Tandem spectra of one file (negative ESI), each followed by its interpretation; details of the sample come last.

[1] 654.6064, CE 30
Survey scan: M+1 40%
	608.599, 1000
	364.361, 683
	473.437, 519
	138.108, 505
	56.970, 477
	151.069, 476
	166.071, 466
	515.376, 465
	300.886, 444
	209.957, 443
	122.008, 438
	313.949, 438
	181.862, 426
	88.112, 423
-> Ion formula probably C40H80NO5-. Much of the strong signal is not assigned to this ion. Elutes at 25.1 min.

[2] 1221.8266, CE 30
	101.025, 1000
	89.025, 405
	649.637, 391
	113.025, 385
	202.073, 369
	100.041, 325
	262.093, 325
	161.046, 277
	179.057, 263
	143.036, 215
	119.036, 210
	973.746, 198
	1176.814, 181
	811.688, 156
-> C63H117N2O20-; most likely C62H116N2O18 as [M+HCOO]-. No structure assigned. Class: Sphingolipids. A better scan would help confirm this. Elutes at 25.1 min.
Ranked candidates for C62H116N2O18 [M+HCOO]-: 0.15 GA2 d18:1/24:0, CCCCCCCCCCCCCC=CC(O)C(COC1OC(CO)C(OC2OC(CO)C(OC3OC(CO)C(O)C(O)C3NC(C)=O)C(O)C2O)C(O)C1O)NC(=O)CCCCCCCCCCCCCCCCCCCCCCC | 0.04 GA2 d20:1/22:0, CCCCCCCCCCCCCCCC=CC(O)C(COC1OC(CO)C(OC2OC(CO)C(OC3OC(CO)C(O)C(O)C3NC(C)=O)C(O)C2O)C(O)C1O)NC(=O)CCCCCCCCCCCCCCCCCCCCC | 0.81 something else
Peak assignments: 262.093 C10H16NO7- | 202.073 C8H12NO5- | 179.057 C6H11O6- | 161.046 C6H9O5- | 143.036 C6H7O4- | 119.036 C4H7O4- | 113.025 C5H5O3- | 101.025 C4H5O3- | 100.041 C4H6NO2- | 89.025 C3H5O3-

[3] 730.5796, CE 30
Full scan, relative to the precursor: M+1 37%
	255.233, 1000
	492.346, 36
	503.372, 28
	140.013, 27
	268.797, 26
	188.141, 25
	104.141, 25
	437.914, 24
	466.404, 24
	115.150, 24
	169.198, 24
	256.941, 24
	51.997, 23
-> C41H81NO7P-; most likely C41H82NO7P as [M-H]-. No structure assigned. Class: Glycerophospholipids. A better scan would help confirm this. Elutes at 25.1 min.
Peak assignments: 255.233 C16H31O2-

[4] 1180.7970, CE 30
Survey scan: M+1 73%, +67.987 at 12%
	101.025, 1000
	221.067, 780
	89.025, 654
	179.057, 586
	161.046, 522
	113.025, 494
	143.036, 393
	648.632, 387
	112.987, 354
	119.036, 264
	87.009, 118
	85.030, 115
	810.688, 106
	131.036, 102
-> [M+HCOO]- of C60H113NO18; a weak lead is CCCCCCCCCCCCCC=CC(O)C(COC1OC(COC2OC(CO)C(OC3OC(CO)C(O)C(O)C3O)C(O)C2O)C(O)C(O)C1O)NC(=O)CCCCCCCCCCCCCCCCCCCCCCC or something close to it. Elutes at 25.1 min.
Ranked candidates for C60H113NO18 [M+HCOO]-: 0.07 CCCCCCCCCCCCCC=CC(O)C(COC1OC(CO)C(OC2OC(CO)C(OC3OC(CO)C(O)C(O)C3O)C(O)C2O)C(O)C1O)NC(=O)CCCCCCCCCCCCCCCCCCCCCCC | 0.06 CCCCCCCCCCCCCC=CC(O)C(COC1OC(CO)C(O)C(OC2OC(CO)C(O)C(O)C2O)C1OC1OC(CO)C(O)C(O)C1O)NC(=O)CCCCCCCCCCCCCCCCCCCCCCC | 0.05 CCCCCCCCCCCCCC=CC(O)C(COC1OC(COC2OC(CO)C(OC3OC(CO)C(O)C(O)C3O)C(O)C2O)C(O)C(O)C1O)NC(=O)CCCCCCCCCCCCCCCCCCCCCCC | 0.82 something else
Peak assignments: 810.688 C48H92NO8- | 221.067 C8H13O7- | 179.057 C6H11O6- | 161.046 C6H9O5- | 143.036 C6H7O4- | 131.036 C5H7O4- | 119.036 C4H7O4- | 113.025 C5H5O3- | 101.025 C4H5O3- | 89.025 C3H5O3- | 87.009 C3H3O3- | 85.030 C4H5O2-

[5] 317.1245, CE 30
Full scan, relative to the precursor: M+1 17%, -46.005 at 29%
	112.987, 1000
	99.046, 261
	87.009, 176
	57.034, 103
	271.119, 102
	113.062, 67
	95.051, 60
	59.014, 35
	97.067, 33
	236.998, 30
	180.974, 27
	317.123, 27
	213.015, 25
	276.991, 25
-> Ion formula probably C14H21O8-. This spectrum alone may not be enough to confirm it. Elutes at 25.1 min.

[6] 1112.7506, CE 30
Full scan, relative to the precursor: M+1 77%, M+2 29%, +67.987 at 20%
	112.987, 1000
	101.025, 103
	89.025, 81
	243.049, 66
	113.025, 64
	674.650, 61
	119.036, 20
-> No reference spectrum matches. No formula scored well. Low-mass fragments fit 101.025 C4H5O3-, 89.025 C3H5O3-. Elutes at 25.1 min.

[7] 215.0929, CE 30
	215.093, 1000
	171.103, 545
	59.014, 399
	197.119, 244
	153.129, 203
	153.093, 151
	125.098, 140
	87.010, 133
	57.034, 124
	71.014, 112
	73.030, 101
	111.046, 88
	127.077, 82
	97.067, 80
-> Ion formula probably C10H15O5-. The spectrum may be mixed. Elutes at 25.1 min.
Peak assignments: 215.093 precursor | 171.103 C9H15O3- (CO2 lost) | 153.093 C9H13O2- (CH2O3 lost) | 127.077 C7H11O2- (C3H4O3 lost) | 125.098 C8H13O- (C2H2O4 lost) | 111.046 C6H7O2- | 97.067 C6H9O- | 87.010 C3H3O3- | 73.030 C3H5O2- | 71.014 C3H3O2- | 59.014 C2H3O2- | 57.034 C3H5O-

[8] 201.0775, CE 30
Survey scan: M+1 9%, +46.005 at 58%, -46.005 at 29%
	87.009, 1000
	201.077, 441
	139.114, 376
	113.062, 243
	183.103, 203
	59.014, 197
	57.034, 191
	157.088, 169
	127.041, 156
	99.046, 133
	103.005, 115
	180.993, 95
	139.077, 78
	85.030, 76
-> Ion formula probably C9H13O5-. Elutes at 25.1 min.
Peak assignments: 201.077 precursor | 157.088 C8H13O3- (CO2 lost) | 139.077 C8H11O2- (CH2O3 lost) | 127.041 C6H7O3- (C3H6O2 lost) | 113.062 C6H9O2- (C3H4O3 lost) | 103.005 C3H3O4- (C6H10O lost) | 87.009 C3H3O3- | 85.030 C4H5O2- | 59.014 C2H3O2- | 57.034 C3H5O-

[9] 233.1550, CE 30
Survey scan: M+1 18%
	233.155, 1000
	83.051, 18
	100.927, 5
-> Ion formula C15H21O2-; adduct and structure open. A better scan would help confirm this. Elutes at 25.2 min.
Peak assignments: 233.155 precursor | 83.051 C5H7O-

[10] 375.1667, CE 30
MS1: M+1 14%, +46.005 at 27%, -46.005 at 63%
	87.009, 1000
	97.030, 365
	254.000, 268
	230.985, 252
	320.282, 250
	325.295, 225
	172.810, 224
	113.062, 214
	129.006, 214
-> Ion formula probably C17H27O9-. Elutes at 25.2 min.
Peak assignments: 113.062 C6H9O2- | 97.030 C5H5O2- | 87.009 C3H3O3-

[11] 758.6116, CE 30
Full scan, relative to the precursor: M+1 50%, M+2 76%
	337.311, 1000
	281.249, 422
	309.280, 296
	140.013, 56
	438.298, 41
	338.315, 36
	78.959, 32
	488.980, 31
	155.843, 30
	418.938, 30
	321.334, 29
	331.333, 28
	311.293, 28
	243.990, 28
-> Likely the lipid PE O-38:1 (C43H86NO7P, [M-H]-). Elutes at 25.2 min.
Peak assignments: 438.298 C21H45NO6P- | 337.311 C22H41O2- | 309.280 C20H37O2- | 281.249 C18H33O2- | 140.013 C2H7NO4P-

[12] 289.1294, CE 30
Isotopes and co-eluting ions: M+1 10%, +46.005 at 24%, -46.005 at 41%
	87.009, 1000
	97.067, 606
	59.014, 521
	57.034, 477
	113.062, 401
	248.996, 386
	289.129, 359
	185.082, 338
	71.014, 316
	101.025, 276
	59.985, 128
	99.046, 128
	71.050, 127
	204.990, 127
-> Ion formula probably C13H21O7-. Elutes at 25.2 min.
Peak assignments: 289.129 precursor | 185.082 C9H13O4- | 113.062 C6H9O2- | 101.025 C4H5O3- | 99.046 C5H7O2- | 97.067 C6H9O- | 87.009 C3H3O3- | 71.050 C4H7O- | 71.014 C3H3O2- | 59.014 C2H3O2- | 57.034 C3H5O-

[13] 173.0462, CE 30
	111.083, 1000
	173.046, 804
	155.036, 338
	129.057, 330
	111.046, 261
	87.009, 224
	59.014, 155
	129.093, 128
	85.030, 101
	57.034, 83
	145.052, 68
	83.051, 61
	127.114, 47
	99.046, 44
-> Ion formula C7H9O5-; adduct and structure open. The spectrum may be mixed. Elutes at 25.2 min.
Peak assignments: 173.046 precursor | 155.036 C7H7O4- (H2O lost) | 145.052 C6H9O4- (CO lost) | 129.057 C6H9O3- (CO2 lost) | 111.046 C6H7O2- (CH2O3 lost) | 99.046 C5H7O2- (C2H2O3 lost) | 87.009 C3H3O3- (C4H6O2 lost) | 85.030 C4H5O2- (C3H4O3 lost) | 83.051 C5H7O- (C2H2O4 lost) | 59.014 C2H3O2- | 57.034 C3H5O-

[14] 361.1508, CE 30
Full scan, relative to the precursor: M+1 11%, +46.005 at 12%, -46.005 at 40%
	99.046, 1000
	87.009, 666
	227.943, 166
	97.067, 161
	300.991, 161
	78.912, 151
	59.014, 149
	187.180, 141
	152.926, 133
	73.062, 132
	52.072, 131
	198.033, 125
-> Ion formula probably C16H25O9-. A better scan would help confirm this. Elutes at 25.2 min.
Peak assignments: 99.046 C5H7O2- | 97.067 C6H9O- | 87.009 C3H3O3- | 59.014 C2H3O2-

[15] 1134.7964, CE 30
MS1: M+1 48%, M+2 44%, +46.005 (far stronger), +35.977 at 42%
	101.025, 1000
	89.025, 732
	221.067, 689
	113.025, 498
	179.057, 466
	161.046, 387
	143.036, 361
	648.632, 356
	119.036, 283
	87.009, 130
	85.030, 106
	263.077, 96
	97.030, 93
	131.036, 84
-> [M-H]- of C60H113NO18; a weak lead is CCCCCCCCCCCCCC=CC(O)C(COC1OC(COC2OC(CO)C(OC3OC(CO)C(O)C(O)C3O)C(O)C2O)C(O)C(O)C1O)NC(=O)CCCCCCCCCCCCCCCCCCCCCCC or something close to it. Elutes at 25.2 min.
Ranked candidates for C60H113NO18 [M-H]-: 0.05 CCCCCCCCCCCCCC=CC(O)C(COC1OC(CO)C(OC2OC(CO)C(OC3OC(CO)C(O)C(O)C3O)C(O)C2O)C(O)C1O)NC(=O)CCCCCCCCCCCCCCCCCCCCCCC | 0.04 CCCCCCCCCCCCCC=CC(O)C(COC1OC(CO)C(O)C(OC2OC(CO)C(O)C(O)C2O)C1OC1OC(CO)C(O)C(O)C1O)NC(=O)CCCCCCCCCCCCCCCCCCCCCCC | 0.03 CCCCCCCCCCCCCC=CC(O)C(COC1OC(COC2OC(CO)C(OC3OC(CO)C(O)C(O)C3O)C(O)C2O)C(O)C(O)C1O)NC(=O)CCCCCCCCCCCCCCCCCCCCCCC | 0.88 something else
Peak assignments: 648.632 C42H82NO3- | 263.077 C10H15O8- | 221.067 C8H13O7- | 179.057 C6H11O6- | 161.046 C6H9O5- | 143.036 C6H7O4- | 131.036 C5H7O4- | 119.036 C4H7O4- | 113.025 C5H5O3- | 101.025 C4H5O3- | 97.030 C5H5O2- | 89.025 C3H5O3- | 87.009 C3H3O3- | 85.030 C4H5O2-

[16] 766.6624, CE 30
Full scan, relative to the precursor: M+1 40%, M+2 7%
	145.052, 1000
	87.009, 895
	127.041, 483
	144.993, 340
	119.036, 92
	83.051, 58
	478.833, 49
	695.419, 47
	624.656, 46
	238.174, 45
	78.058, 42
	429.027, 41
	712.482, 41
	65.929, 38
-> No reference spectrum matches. No formula scored well. Low-mass fragments fit 87.009 C3H3O3-, 83.051 C5H7O-. Elutes at 25.3 min.

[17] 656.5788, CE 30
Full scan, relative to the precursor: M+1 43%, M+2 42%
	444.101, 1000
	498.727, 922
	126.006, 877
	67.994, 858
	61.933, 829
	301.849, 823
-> Ion formula probably C40H79ClNO3-. This ion alone may not settle the call. Much of the strong signal is not assigned to this ion. Elutes at 25.3 min.

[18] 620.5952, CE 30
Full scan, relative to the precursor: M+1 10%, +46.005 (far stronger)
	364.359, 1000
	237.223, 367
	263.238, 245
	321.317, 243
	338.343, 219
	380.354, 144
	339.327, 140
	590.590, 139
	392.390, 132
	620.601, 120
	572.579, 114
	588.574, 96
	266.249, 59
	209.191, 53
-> A weak lead: Cer 40:1;O2, C40H79NO3, [M-H]-. Elutes at 25.3 min.
Peak assignments: 620.601 precursor | 590.590 C39H76NO2- (CH2O lost) | 588.574 C39H74NO2- (CH4O lost) | 572.579 C39H74NO- (CH4O2 lost) | 392.390 C26H50NO- | 380.354 C24H46NO2- | 364.359 C24H46NO- | 339.327 C22H43O2- | 338.343 C22H44NO- | 321.317 C22H41O- | 266.249 C17H32NO- | 263.238 C18H31O- | 237.223 C16H29O- | 209.191 C14H25O-

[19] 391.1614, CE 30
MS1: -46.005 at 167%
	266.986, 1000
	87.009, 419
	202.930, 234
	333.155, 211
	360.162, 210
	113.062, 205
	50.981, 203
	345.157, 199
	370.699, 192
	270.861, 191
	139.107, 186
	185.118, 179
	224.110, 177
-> Ion formula probably C17H27O10-. Much of the strong signal is not assigned to this ion. Elutes at 25.3 min.

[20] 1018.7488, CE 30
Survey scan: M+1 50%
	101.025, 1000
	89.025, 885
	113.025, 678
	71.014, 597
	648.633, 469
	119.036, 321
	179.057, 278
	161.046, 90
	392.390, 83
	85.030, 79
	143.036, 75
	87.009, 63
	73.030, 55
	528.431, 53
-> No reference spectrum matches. No formula scored well. Low-mass fragments fit 89.025 C3H5O3-, 87.009 C3H3O3-, 85.030 C4H5O2-, 73.030 C3H5O2-, 71.014 C3H3O2-. Often a marker: 89.025 (lactate); isomers are possible. Elutes at 25.3 min.

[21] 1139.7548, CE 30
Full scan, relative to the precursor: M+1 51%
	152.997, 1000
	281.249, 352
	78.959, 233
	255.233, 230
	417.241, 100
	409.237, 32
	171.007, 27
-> Ion formula probably C59H113O16P2-. Elutes at 25.3 min.
Ranked candidates for C59H114O16P2 [M-H]-: 0.15 CCCCCCCCC=CCCCCCCCC(=O)OC(COC(=O)CCCCCCCCCCCCCCC)COP(=O)(O)OCC(O)COP(=O)(O)OCC(O)COC(=O)CCCCCCCCCCCCCCC | 0.05 CCCCCCCCC=CCCCCCCCC(=O)OCC(COP(=O)(O)OCC(O)COP(=O)(O)OCC(O)COC(=O)CCCCCCCCCCCCCCC)OC(=O)CCCCCCCCCCCCCCC | 0.80 something else
Peak assignments: 417.241 C21H38O6P- | 281.249 C18H33O2- | 255.233 C16H31O2- | 152.997 C3H6O5P- | 78.959 O3P-

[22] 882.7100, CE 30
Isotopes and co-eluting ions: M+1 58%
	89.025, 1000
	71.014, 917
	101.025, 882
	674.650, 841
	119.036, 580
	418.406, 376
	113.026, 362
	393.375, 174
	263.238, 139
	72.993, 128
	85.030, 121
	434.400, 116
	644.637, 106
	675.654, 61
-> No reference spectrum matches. No formula scored well. Low-mass fragments fit 89.025 C3H5O3-, 85.030 C4H5O2-, 72.993 C2HO3-, 71.014 C3H3O2-. Often a marker: 89.025 (lactate); isomers are possible. Elutes at 25.4 min.

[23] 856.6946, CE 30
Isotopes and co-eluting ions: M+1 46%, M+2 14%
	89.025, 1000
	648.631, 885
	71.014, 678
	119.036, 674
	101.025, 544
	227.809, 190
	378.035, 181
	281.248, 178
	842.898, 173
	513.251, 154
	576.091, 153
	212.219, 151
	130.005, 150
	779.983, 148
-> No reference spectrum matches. No formula scored well. Low-mass fragments fit 89.025 C3H5O3-, 71.014 C3H3O2-. Often a marker: 89.025 (lactate); isomers are possible. Elutes at 25.5 min.

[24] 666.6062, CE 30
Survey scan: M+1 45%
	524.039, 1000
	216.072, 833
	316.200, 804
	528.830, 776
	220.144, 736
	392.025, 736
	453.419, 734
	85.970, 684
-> Ion formula C41H80NO5-; adduct and structure open. A better scan would help confirm this. Much of the strong signal is not assigned to this ion. Elutes at 25.5 min.

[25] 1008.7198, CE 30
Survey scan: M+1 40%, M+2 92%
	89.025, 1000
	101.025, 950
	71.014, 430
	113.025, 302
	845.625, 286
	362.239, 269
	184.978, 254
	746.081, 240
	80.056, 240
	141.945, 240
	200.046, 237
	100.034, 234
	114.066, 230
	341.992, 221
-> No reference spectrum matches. No formula scored well. Low-mass fragments fit 89.025 C3H5O3-, 71.014 C3H3O2-. Often a marker: 89.025 (lactate); isomers are possible. Elutes at 25.5 min.

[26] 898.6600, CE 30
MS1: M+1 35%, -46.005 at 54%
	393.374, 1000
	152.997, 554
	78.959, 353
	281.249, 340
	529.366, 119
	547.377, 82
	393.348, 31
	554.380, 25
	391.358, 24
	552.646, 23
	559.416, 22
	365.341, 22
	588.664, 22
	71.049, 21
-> Ion formula probably C50H93NO10P-. Elutes at 25.5 min.
Peak assignments: 547.377 C29H56O7P- | 529.366 C29H54O6P- | 393.374 C26H49O2- | 281.249 C18H33O2- | 152.997 C3H6O5P- | 78.959 O3P-

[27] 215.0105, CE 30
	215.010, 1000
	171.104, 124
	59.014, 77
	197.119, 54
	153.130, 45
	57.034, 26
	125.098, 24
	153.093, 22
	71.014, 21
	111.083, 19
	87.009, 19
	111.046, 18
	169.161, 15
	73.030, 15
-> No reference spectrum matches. No formula scored well. Low-mass fragments fit 87.009 C3H3O3-, 73.030 C3H5O2-, 71.014 C3H3O2-, 59.014 C2H3O2-, 57.034 C3H5O-. The spectrum may be mixed. Elutes at 25.5 min.

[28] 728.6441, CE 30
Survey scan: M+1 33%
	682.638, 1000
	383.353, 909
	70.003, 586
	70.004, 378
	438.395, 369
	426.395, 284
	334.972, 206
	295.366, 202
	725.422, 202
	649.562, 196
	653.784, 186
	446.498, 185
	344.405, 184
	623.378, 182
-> Ion formula probably C43H86NO7-. A better scan would help confirm this. Much of the strong signal is not assigned to this ion. Elutes at 25.5 min.

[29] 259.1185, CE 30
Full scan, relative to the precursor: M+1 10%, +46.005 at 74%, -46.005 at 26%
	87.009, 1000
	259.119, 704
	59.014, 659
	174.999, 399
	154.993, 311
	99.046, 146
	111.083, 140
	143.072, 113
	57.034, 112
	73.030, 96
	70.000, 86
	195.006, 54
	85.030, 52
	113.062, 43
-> Ion formula probably C12H19O6-. Elutes at 25.5 min.
Peak assignments: 259.119 precursor | 143.072 C7H11O3- | 113.062 C6H9O2- | 111.083 C7H11O- | 99.046 C5H7O2- | 87.009 C3H3O3- | 85.030 C4H5O2- | 73.030 C3H5O2- | 59.014 C2H3O2- | 57.034 C3H5O-

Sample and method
Species: Homo sapiens
Instrument: Thermo Q Exactive Orbitrap
Study design: Untargeted lipidomics of MiaPaCa-2 pancreatic cancer cells compared between control and cystine limitation stress adapted (CLSA) cells. The study asks how chronic cystine limitation reprograms lipid metabolism.
Preparation in this study: Cells scraped, lipids extracted with methanol/MTBE/water, upper phase dried; reversed-phase C18 LC on Thermo Q Exactive Orbitrap with positive/negative polarity switching.
Sample metadata: extract: methanol/MTBE/water lipid extraction (upper MTBE phase); material: pancreatic cancer cells; strain: MiaPaCa-2; chromatography: Reversed phase; Cadenza CD-C18 HPLC column (3.0 μm) 2.0 mm i.d. x 150 mm length (Imtakt, CD025)
Dataset: The effects of cystine limitation stress adaptation (CLSA) to lipidomics changes in pancreatic cancer cells
Accession: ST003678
